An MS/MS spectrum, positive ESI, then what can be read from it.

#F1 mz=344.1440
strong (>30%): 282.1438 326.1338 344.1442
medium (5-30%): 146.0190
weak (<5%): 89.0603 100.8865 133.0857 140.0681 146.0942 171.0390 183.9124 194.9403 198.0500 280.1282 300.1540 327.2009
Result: Precursor loses H2O to 326.1338. Formula candidates: C16H27NO3PS+ (74% of fragment height). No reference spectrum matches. Retention time: 4.4 min.

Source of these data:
Mass spectrometer: Q Exactive
Study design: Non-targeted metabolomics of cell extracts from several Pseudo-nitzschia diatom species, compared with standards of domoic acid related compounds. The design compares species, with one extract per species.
Run type: standard
Method: Q Exactive, positive mode, top5 DDA
Dataset: Pseudonitzschia Cell Extracts 191228
MassIVE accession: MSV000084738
